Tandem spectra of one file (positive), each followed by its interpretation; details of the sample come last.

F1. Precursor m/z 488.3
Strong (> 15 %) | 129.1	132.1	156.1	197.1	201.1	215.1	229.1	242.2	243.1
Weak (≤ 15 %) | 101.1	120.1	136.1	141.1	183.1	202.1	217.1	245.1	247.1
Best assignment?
Likely formula C21H37N5O8 ([M+H]+, ion C21H38N5O8+). RT = 199 s

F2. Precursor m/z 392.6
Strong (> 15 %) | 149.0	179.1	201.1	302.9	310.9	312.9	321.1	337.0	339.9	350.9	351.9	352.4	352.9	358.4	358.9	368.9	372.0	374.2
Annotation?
Reads as inorganic or metal-containing ion. RT = 261 s

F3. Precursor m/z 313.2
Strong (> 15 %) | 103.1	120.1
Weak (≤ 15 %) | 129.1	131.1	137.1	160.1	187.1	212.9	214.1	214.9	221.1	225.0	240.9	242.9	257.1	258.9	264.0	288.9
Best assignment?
[M+H]+ of C18H20N2O3; a weak lead is Phe-Phe, NC(Cc1ccccc1)C(=O)NC(Cc1ccccc1)C(=O)O or something close to it. A better scan would help confirm this. RT = 200 s.
Possible structures for C18H20N2O3 [M+H]+ (probability): Phe-Phe, NC(Cc1ccccc1)C(=O)NC(Cc1ccccc1)C(=O)O, p=51%; none of these, p=49%

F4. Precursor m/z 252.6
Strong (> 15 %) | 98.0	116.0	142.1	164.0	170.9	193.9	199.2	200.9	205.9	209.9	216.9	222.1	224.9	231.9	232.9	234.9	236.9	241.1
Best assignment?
Reads as inorganic or metal-containing ion. RT = 282 s

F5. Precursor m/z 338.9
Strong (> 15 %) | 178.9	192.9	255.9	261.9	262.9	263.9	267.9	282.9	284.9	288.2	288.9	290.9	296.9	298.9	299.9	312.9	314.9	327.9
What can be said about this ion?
Reads as inorganic or metal-containing ion. RT = 290 s

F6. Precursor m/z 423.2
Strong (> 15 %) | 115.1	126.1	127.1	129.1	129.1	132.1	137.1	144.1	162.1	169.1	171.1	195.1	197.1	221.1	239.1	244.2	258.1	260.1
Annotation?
Ion formula probably C17H31N2O10+. This spectrum alone may not be enough to confirm it. RT = 165 s

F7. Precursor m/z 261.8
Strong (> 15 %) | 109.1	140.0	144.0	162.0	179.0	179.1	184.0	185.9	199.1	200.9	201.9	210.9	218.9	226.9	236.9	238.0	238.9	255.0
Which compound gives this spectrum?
Reads as inorganic or metal-containing ion. RT = 243 s

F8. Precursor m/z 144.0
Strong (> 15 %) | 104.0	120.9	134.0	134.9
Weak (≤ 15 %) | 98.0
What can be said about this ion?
Reads as inorganic or metal-containing ion. RT = 175 s

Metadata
Organism or sample type: Homo sapiens
Mass spectrometer: maXis
Preparation in this study: Sputum extracted sequentially with ethyl acetate then methanol, dried, redissolved in methanol. Bruker maXis qTOF, water/acetonitrile gradient with 0.1% formic acid, positive mode data-dependent MS/MS.
Method: maXis qTOF, positive mode
Clinical group: cystic fibrosis
Material: sputum
Extract: ethyl acetate then methanol
Data set: 4y longitudinal
Tags: cystic fibrosis, sputum
Accession: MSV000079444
